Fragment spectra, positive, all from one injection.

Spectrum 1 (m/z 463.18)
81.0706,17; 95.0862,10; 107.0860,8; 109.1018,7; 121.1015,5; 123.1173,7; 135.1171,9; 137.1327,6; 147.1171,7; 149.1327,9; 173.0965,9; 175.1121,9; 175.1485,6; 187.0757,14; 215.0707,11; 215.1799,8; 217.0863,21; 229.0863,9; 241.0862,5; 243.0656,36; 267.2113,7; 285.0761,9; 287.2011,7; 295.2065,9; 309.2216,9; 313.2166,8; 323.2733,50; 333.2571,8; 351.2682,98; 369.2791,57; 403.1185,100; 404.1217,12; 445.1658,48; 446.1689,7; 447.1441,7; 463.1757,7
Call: Low-mass fragments fit 149.1327 C11H17+, 147.1171 C11H15+, 137.1327 C10H17+, 135.1171 C10H15+, 123.1173 C9H15+, 121.1015 C9H13+, 109.1018 C8H13+, 107.0860 C8H11+, 95.0862 C7H11+. Observed at 2884 s.

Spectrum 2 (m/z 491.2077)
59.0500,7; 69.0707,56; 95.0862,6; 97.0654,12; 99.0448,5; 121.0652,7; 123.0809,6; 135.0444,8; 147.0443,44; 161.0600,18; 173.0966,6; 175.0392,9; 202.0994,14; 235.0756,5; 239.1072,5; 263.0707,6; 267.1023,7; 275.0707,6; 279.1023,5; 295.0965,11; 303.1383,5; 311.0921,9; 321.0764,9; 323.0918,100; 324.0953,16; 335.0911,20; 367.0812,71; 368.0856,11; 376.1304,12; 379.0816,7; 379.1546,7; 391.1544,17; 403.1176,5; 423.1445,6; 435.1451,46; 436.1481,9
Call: Low-mass fragments fit 123.0809 C8H11O+, 121.0652 C8H9O+, 97.0654 C6H9O+. Observed at 2889 s.

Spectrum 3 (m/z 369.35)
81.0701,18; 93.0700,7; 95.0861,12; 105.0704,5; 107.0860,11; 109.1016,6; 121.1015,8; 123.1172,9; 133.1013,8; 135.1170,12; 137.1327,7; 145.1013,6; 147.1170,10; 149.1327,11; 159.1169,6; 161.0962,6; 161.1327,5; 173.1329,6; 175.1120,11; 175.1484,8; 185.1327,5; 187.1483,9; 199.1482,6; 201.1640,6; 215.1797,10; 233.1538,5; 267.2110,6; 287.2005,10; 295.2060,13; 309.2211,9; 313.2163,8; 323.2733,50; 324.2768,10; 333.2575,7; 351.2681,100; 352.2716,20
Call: Low-mass fragments fit 173.1329 C13H17+, 161.1327 C12H17+, 159.1169 C12H15+, 149.1327 C11H17+, 147.1170 C11H15+, 145.1013 C11H13+, 137.1327 C10H17+, 135.1170 C10H15+, 133.1013 C10H13+, 123.1172 C9H15+, 121.1015 C9H13+, 109.1016 C8H13+, 107.0860 C8H11+, 105.0704 C8H9+, 95.0861 C7H11+, 93.0700 C7H9+, 81.0701 C6H9+. Observed at 2889 s.

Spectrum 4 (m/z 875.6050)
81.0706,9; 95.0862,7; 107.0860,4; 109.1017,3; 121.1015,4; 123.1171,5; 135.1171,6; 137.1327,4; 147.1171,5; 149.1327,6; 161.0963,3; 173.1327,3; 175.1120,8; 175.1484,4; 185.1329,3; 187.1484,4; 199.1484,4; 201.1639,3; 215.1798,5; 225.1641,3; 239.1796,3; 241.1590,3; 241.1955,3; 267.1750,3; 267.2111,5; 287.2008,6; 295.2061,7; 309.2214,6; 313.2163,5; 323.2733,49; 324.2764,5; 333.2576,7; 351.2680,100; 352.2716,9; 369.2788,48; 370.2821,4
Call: Low-mass fragments fit 149.1327 C11H17+, 147.1171 C11H15+, 135.1171 C10H15+, 95.0862 C7H11+. Observed at 2892 s.

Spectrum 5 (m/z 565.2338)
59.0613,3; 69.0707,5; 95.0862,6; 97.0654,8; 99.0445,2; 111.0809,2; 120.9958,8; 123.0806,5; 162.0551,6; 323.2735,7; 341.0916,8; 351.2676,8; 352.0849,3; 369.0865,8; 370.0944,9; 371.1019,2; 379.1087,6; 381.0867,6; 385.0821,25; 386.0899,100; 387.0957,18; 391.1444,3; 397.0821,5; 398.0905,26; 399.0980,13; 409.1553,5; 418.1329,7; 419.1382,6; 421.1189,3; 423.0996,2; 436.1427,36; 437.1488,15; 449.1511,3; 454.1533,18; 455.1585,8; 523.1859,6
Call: Low-mass fragments fit 97.0654 C6H9O+, 95.0862 C7H11+. Observed at 2893 s.

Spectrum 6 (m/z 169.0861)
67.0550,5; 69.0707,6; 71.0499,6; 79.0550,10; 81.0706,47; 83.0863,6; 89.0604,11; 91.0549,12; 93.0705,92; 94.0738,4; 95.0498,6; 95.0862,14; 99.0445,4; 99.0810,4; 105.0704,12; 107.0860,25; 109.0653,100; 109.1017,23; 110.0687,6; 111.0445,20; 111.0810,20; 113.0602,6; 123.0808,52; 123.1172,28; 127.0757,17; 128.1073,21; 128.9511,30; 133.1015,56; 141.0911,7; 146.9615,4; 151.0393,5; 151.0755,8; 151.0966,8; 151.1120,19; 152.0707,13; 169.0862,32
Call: Low-mass fragments fit 141.0911 C8H13O2+, 127.0757 C7H11O2+, 123.0808 C8H11O+, 113.0602 C6H9O2+, 111.0810 C7H11O+, 111.0445 C6H7O2+, 109.1017 C8H13+, 109.0653 C7H9O+, 107.0860 C8H11+, 105.0704 C8H9+, 95.0862 C7H11+, 93.0705 C7H9+, 91.0549 C7H7+. Observed at 2895 s.

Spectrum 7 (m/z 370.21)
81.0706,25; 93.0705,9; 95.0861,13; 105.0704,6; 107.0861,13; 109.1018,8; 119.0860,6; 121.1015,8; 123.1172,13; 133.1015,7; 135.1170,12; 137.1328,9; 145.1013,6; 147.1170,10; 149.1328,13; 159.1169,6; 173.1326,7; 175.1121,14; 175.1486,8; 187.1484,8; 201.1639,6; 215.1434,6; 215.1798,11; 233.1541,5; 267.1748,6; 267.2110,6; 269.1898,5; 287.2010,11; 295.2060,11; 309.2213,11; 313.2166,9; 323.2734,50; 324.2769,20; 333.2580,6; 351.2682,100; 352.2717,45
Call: Low-mass fragments fit 173.1326 C13H17+, 159.1169 C12H15+, 149.1328 C11H17+, 147.1170 C11H15+, 145.1013 C11H13+, 137.1328 C10H17+, 135.1170 C10H15+, 133.1015 C10H13+, 123.1172 C9H15+, 121.1015 C9H13+, 119.0860 C9H11+, 109.1018 C8H13+, 107.0861 C8H11+, 105.0704 C8H9+, 95.0861 C7H11+, 93.0705 C7H9+. Observed at 2895 s.

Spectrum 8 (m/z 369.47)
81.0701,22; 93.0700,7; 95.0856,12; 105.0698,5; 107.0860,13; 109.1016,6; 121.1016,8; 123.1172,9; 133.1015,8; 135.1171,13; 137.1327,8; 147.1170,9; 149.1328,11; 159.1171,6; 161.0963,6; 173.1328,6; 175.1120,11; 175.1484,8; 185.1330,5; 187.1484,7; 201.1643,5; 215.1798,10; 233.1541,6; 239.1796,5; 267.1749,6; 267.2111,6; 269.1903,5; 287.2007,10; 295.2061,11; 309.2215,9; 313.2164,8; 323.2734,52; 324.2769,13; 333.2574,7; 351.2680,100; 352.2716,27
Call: Low-mass fragments fit 159.1171 C12H15+, 149.1328 C11H17+, 147.1170 C11H15+, 137.1327 C10H17+, 135.1171 C10H15+, 133.1015 C10H13+, 123.1172 C9H15+, 121.1016 C9H13+, 109.1016 C8H13+, 107.0860 C8H11+, 105.0698 C8H9+, 95.0856 C7H11+, 93.0700 C7H9+, 81.0701 C6H9+. Observed at 2895 s.

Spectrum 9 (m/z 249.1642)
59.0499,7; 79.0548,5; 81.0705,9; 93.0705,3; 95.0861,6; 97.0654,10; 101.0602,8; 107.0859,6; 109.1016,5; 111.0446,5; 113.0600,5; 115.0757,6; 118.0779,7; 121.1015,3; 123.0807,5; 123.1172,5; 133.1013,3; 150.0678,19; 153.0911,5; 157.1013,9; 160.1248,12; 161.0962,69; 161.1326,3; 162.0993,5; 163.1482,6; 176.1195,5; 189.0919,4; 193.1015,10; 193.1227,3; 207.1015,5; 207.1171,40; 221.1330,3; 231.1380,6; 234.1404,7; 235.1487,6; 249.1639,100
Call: Low-mass fragments fit 157.1013 C12H13+, 115.0757 C6H11O2+, 101.0602 C5H9O2+, 79.0548 C6H7+. Observed at 2897 s.

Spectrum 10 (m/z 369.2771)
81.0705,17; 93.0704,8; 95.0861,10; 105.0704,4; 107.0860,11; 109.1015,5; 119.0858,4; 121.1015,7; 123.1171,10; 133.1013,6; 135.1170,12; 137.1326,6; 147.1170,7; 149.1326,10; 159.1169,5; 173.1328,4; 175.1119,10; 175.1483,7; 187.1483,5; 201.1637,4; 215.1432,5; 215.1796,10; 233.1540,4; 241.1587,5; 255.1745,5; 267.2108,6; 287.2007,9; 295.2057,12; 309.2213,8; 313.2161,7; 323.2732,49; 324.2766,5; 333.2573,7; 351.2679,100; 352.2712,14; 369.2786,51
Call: Low-mass fragments fit 159.1169 C12H15+, 149.1326 C11H17+, 147.1170 C11H15+, 137.1326 C10H17+, 135.1170 C10H15+, 133.1013 C10H13+, 123.1171 C9H15+, 121.1015 C9H13+, 109.1015 C8H13+, 107.0860 C8H11+, 95.0861 C7H11+, 93.0704 C7H9+. Observed at 2897 s.

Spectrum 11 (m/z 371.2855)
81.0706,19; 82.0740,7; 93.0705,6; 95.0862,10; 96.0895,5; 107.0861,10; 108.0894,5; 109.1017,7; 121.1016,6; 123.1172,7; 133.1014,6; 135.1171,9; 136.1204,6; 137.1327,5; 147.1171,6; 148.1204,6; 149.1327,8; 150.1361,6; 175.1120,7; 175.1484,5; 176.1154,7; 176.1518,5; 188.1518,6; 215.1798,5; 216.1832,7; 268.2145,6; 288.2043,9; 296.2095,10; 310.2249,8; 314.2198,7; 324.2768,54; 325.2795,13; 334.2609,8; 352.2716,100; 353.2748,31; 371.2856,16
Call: Low-mass fragments fit 149.1327 C11H17+, 147.1171 C11H15+, 137.1327 C10H17+, 135.1171 C10H15+, 133.1014 C10H13+, 123.1172 C9H15+, 121.1016 C9H13+, 109.1017 C8H13+, 107.0861 C8H11+, 95.0862 C7H11+, 93.0705 C7H9+. Observed at 2901 s.

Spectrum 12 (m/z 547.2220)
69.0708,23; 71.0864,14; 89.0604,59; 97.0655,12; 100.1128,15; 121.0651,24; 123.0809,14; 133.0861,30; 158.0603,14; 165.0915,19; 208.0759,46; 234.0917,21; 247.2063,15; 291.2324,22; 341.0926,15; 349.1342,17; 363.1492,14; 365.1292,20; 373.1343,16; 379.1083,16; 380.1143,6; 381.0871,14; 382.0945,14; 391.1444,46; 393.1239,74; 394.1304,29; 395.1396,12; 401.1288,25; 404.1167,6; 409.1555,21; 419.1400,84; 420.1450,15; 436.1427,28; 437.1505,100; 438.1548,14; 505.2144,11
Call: Low-mass fragments fit 165.0915 C10H13O2+, 133.0861 C6H13O3+, 123.0809 C8H11O+, 121.0651 C8H9O+, 97.0655 C6H9O+. Often a marker: 133.0861 (polyethylene glycol unit); isomers are possible. Observed at 2902 s.

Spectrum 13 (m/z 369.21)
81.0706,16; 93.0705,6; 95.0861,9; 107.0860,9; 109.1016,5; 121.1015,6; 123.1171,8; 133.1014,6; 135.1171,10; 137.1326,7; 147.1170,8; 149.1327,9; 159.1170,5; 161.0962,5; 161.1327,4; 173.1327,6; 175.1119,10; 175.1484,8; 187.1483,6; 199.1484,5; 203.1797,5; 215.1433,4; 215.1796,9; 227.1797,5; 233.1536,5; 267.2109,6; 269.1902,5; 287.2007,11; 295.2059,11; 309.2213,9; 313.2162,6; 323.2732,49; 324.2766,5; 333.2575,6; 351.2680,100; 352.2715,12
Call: Low-mass fragments fit 173.1327 C13H17+, 149.1327 C11H17+, 147.1170 C11H15+, 137.1326 C10H17+, 135.1171 C10H15+, 133.1014 C10H13+, 123.1171 C9H15+, 121.1015 C9H13+, 109.1016 C8H13+, 107.0860 C8H11+, 95.0861 C7H11+, 93.0705 C7H9+. Observed at 2903 s.

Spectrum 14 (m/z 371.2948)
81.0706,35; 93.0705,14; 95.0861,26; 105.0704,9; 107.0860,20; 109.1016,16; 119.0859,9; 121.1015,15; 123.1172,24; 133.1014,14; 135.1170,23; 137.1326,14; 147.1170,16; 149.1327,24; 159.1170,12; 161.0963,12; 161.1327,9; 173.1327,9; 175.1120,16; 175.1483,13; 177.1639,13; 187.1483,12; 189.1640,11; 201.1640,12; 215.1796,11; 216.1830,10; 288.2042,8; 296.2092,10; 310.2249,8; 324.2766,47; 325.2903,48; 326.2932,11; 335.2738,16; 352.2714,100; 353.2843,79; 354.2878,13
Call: Low-mass fragments fit 173.1327 C13H17+, 161.1327 C12H17+, 159.1170 C12H15+, 149.1327 C11H17+, 147.1170 C11H15+, 137.1326 C10H17+, 135.1170 C10H15+, 133.1014 C10H13+, 123.1172 C9H15+, 121.1015 C9H13+, 119.0859 C9H11+, 109.1016 C8H13+, 107.0860 C8H11+, 105.0704 C8H9+, 95.0861 C7H11+, 93.0705 C7H9+. Observed at 2911 s.

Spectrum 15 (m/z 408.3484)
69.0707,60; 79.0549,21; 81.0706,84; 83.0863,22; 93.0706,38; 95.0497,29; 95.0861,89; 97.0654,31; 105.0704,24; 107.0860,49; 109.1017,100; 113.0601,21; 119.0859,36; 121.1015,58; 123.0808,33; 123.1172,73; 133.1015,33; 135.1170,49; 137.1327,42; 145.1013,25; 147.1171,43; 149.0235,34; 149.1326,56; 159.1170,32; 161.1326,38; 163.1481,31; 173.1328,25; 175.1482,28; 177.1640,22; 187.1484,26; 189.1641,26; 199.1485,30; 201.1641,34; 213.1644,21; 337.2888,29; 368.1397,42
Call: Low-mass fragments fit 173.1328 C13H17+, 163.1481 C12H19+, 161.1326 C12H17+, 159.1170 C12H15+, 149.1326 C11H17+, 147.1171 C11H15+, 145.1013 C11H13+, 137.1327 C10H17+, 135.1170 C10H15+, 133.1015 C10H13+, 123.1172 C9H15+, 123.0808 C8H11O+, 121.1015 C9H13+, 119.0859 C9H11+, 113.0601 C6H9O2+, 109.1017 C8H13+, 107.0860 C8H11+, 105.0704 C8H9+, 97.0654 C6H9O+, 95.0861 C7H11+, 95.0497 C6H7O+. Observed at 2911 s.

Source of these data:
Organism or sample type: Aspergillus terreus
MS platform: Q Exactive
Data set: FAC-MS A terreus
